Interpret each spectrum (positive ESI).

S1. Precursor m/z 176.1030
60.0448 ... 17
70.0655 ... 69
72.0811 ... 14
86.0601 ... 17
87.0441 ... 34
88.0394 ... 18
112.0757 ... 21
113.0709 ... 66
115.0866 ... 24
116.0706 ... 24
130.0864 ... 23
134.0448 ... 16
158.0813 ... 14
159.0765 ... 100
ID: [M+H]+ of C6H13N3O3, probably Citrulline, NC(=O)NCCCC(N)C(=O)O. Class: Carboxylic acids and derivatives. Confidence 0.84. Retention time: 0.3 min.
Ranked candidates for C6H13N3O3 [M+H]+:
- Citrulline, NC(=O)NCCCC(N)C(=O)O: 0.84
- something else: 0.16
Fragment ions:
- 159.0765 C6H11N2O3+ (NH3 lost)
- 116.0706 C5H10NO2+ (piece *CCCC(N)C(=O)O)
- 115.0866 C5H11N2O+ (CH3NO2 lost)
- 113.0709 C5H9N2O+ (CH5NO2 lost)
- 88.0394 C3H6NO2+ (C3H8N2O lost)
- 87.0441 C4H7O2+ (C2H7N3O lost)
- 86.0601 C4H8NO+ (C2H6N2O2 lost)
- 72.0811 C4H10N+ (C2H4N2O3 lost)
- 70.0655 C4H8N+ (C2H6N2O3 lost)
- 60.0448 C2H6NO+ (C4H8N2O2 lost)

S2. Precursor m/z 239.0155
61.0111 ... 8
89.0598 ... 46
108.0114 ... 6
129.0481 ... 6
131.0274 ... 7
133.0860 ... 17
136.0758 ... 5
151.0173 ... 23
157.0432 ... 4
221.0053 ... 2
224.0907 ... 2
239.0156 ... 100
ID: Formula: undetermined. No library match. Retention time: 0.4 min.

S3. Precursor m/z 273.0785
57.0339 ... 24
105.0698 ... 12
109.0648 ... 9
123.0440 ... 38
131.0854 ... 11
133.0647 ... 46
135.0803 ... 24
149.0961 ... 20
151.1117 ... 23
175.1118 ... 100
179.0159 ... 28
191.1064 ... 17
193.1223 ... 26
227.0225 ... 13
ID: Ion C12H17O5S+, likely [M+H]+ of C12H16O5S; structure open. Confidence 0.80. Retention time: 1.5 min.
Fragment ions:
- 193.1223 C12H17O2+ (SO3 lost)
- 191.1064 C12H15O2+ (H2O3S lost)
- 179.0159 C9H7O2S+ (C3H10O3 lost)
- 175.1118 C12H15O+ (H2O4S lost)
- 151.1117 C10H15O+ (C2H2O4S lost)
- 149.0961 C10H13O+ (C2H4O4S lost)
- 135.0803 C9H11O+ (C3H6O4S lost)
- 133.0647 C9H9O+ (C3H8O4S lost)
- 131.0854 C10H11+ (C2H6O5S lost)
- 123.0440 C7H7O2+ (C5H10O3S lost)
- 109.0648 C7H9O+ (C5H8O4S lost)
- 105.0698 C8H9+ (C4H8O5S lost)
- 57.0339 C3H5O+

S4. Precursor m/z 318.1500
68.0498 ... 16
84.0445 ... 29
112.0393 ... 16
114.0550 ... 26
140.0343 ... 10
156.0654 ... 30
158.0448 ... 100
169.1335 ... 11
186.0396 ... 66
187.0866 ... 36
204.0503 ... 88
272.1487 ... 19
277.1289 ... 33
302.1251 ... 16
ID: Fragments with one fitting formula: 140.0343 C6H6NO3+, 114.0550 C5H8NO2+, 112.0393 C5H6NO2+, 84.0445 C4H6NO+, 68.0498 C4H6N+. Formula: undetermined. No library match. Retention time: 1.6 min.

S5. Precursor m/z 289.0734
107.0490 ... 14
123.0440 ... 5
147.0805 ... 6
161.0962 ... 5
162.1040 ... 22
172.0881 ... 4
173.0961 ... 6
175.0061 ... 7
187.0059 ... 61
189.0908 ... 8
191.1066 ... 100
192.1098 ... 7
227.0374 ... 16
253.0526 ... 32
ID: Ion C12H17O6S+, likely [M+H]+ of C12H16O6S; structure open. Confidence 0.85. Retention time: 1.6 min.
Fragment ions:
- 253.0526 C12H13O4S+ (2 H2O lost)
- 227.0374 C10H11O4S+ (C2H6O2 lost)
- 191.1066 C12H15O2+ (H2O4S lost)
- 189.0908 C12H13O2+ (H4O4S lost)
- 187.0059 C7H7O4S+ (C5H10O2 lost)
- 175.0061 C6H7O4S+ (C6H10O2 lost)
- 162.1040 C11H14O+•
- 161.0962 C11H13O+ (CH4O5S lost)
- 147.0805 C10H11O+ (C2H6O5S lost)
- 123.0440 C7H7O2+ (C5H10O4S lost)
- 107.0490 C7H7O+ (C5H10O5S lost)

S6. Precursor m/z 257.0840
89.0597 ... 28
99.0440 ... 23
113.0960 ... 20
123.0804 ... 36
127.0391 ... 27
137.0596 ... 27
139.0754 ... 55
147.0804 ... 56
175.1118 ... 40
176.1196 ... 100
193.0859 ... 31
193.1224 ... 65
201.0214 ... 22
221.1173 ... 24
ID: Best ion formula, uncertain: C12H17O4S+. Confidence 0.76. Retention time: 1.7 min.
Fragment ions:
- 201.0214 C8H9O4S+ (C4H8 lost)
- 193.1224 C12H17O2+ (O2S lost)
- 193.0859 C11H13O3+ (CH4OS lost)
- 176.1196 C12H16O+•
- 175.1118 C12H15O+ (H2O3S lost)
- 147.0804 C10H11O+ (C2H6O3S lost)
- 139.0754 C8H11O2+ (C4H6O2S lost)
- 137.0596 C8H9O2+ (C4H8O2S lost)
- 127.0391 C6H7O3+ (C6H10OS lost)
- 123.0804 C8H11O+ (C4H6O3S lost)
- 113.0960 C7H13O+ (C5H4O3S lost)
- 99.0440 C5H7O2+ (C7H10O2S lost)
- 89.0597 C4H9O2+ (C8H8O2S lost)

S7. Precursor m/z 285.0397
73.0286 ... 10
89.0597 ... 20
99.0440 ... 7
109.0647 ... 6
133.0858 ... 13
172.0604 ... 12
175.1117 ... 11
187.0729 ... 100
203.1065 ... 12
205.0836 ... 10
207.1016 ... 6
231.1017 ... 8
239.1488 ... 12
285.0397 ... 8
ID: Best ion formula, uncertain: C10H14NaO6S+. Confidence 0.58. Retention time: 1.9 min.
Fragment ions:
- 285.0397 C10H14NaO6S+ (precursor)
- 205.0836 C10H14NaO3+ (SO3 lost)
- 187.0729 C10H12NaO2+ (H2O4S lost)
- 133.0858 C6H13O3+ (C4HNaO3S lost)
- 109.0647 C7H9O+ (C3H5NaO5S lost)
- 99.0440 C5H7O2+ (C5H7NaO4S lost)
- 89.0597 C4H9O2+ (C6H5NaO4S lost)
- 73.0286 C3H5O2+

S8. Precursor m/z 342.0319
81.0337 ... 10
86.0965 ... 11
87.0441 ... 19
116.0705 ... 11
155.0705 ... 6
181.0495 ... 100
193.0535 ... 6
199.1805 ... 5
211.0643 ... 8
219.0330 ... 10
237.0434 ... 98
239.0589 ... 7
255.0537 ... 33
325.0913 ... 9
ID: Fragments with one fitting formula: 116.0705 C5H10NO2+, 87.0441 C4H7O2+, 86.0965 C5H12N+, 81.0337 C5H5O+. Ranked ion formulas (unconfirmed): C10H16NO8S2+ 0.27. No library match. Retention time: 1.9 min.

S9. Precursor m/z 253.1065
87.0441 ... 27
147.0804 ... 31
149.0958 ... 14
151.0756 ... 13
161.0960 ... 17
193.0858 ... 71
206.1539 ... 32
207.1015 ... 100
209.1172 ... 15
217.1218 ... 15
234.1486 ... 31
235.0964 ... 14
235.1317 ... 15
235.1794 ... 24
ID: Ion C13H17O5+, likely [M+H]+ of C13H16O5; structure open. Confidence 0.76. Retention time: 2.2 min.
Fragment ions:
- 235.0964 C13H15O4+ (H2O lost)
- 209.1172 C12H17O3+ (CO2 lost)
- 207.1015 C12H15O3+ (CH2O2 lost)
- 193.0858 C11H13O3+ (C2H4O2 lost)
- 161.0960 C11H13O+ (C2H4O4 lost)
- 151.0756 C9H11O2+ (C4H6O3 lost)
- 149.0958 C10H13O+ (C3H4O4 lost)
- 147.0804 C10H11O+ (C3H6O4 lost)
- 87.0441 C4H7O2+ (C9H10O3 lost)

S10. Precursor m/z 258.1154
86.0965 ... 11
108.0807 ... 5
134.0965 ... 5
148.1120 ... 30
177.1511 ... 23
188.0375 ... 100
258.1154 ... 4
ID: Ranked ion formulas (unconfirmed): C12H20NO3S+ 0.67. The first would be C12H19NO3S as [M+H]+. Under C12H20NO3S+: assigned ions: 188.0375 C7H10NO3S+, 148.1120 C10H14N+, 134.0965 C9H12N+, 108.0807 C7H10N+, 86.0965 C5H12N+. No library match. Retention time: 2.2 min.

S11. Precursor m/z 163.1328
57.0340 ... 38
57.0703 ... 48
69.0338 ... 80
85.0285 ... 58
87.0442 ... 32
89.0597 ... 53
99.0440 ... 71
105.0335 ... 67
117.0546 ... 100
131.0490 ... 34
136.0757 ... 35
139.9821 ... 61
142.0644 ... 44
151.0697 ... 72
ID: Fragments with one fitting formula: 89.0597 C4H9O2+, 57.0703 C4H9+. Formula: undetermined. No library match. Retention time: 2.2 min.

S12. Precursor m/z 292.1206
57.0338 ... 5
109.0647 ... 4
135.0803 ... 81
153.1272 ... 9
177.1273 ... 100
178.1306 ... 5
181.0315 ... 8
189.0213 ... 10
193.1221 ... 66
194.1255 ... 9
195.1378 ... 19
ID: Ranked ion formulas (unconfirmed): C14H19N3O2P+ 0.54. The first would be C14H18N3O2P as [M+H]+. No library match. Retention time: 2.3 min.

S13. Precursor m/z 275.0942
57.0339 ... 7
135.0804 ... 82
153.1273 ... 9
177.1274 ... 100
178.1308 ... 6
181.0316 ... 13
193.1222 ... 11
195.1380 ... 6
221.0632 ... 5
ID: Best ion formula, uncertain: C12H19O5S+. Confidence 0.78. Retention time: 2.3 min.
Fragment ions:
- 221.0632 C12H13O2S+ (3 H2O lost)
- 195.1380 C12H19O2+ (SO3 lost)
- 193.1222 C12H17O2+ (H2O3S lost)
- 181.0316 C9H9O2S+ (C3H10O3 lost)
- 177.1274 C12H17O+ (H2O4S lost)
- 153.1273 C10H17O+ (C2H2O4S lost)
- 135.0804 C9H11O+ (C3H8O4S lost)
- 57.0339 C3H5O+

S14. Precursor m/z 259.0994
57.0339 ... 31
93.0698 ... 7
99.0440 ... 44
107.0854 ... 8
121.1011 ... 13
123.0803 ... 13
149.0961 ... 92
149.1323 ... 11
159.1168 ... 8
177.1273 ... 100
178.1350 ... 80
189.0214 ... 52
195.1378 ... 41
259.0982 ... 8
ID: Best ion formula, uncertain: C12H19O4S+. Confidence 0.87. Retention time: 2.3 min.
Fragment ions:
- 259.0982 C12H19O4S+ (precursor)
- 195.1378 C12H19O2+ (O2S lost)
- 189.0214 C7H9O4S+ (C5H10 lost)
- 178.1350 C12H18O+•
- 177.1273 C12H17O+ (H2O3S lost)
- 159.1168 C12H15+ (H4O4S lost)
- 149.1323 C11H17+ (CH2O4S lost)
- 149.0961 C10H13O+ (C2H6O3S lost)
- 123.0803 C8H11O+ (C4H8O3S lost)
- 121.1011 C9H13+ (C3H6O4S lost)
- 107.0854 C8H11+ (C4H8O4S lost)
- 99.0440 C5H7O2+ (C7H12O2S lost)
- 93.0698 C7H9+ (C5H10O4S lost)
- 57.0339 C3H5O+

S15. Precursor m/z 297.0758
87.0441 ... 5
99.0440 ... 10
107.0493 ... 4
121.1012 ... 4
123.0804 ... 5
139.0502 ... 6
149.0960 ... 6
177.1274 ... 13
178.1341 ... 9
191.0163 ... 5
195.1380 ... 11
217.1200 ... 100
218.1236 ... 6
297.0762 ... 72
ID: Best ion formula, uncertain: C12H18NaO5S+. Confidence 0.59. Retention time: 2.3 min.
Fragment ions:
- 297.0762 C12H18NaO5S+ (precursor)
- 217.1200 C12H18NaO2+ (SO3 lost)
- 191.0163 C10H7O2S+ (C2H11NaO3 lost)
- 149.0960 C10H13O+ (C2H5NaO4S lost)
- 123.0804 C8H11O+ (C4H7NaO4S lost)
- 121.1012 C9H13+ (C3H5NaO5S lost)
- 107.0493 C7H7O+ (C5H11NaO4S lost)
- 99.0440 C5H7O2+ (C7H11NaO3S lost)
- 87.0441 C4H7O2+

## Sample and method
Source given for the study: environmental samples
Acquired on: Q Exactive
Preparation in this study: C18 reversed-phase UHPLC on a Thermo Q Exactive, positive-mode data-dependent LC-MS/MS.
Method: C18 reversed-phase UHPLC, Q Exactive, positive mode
Dataset: EMP 500 Metabolomics
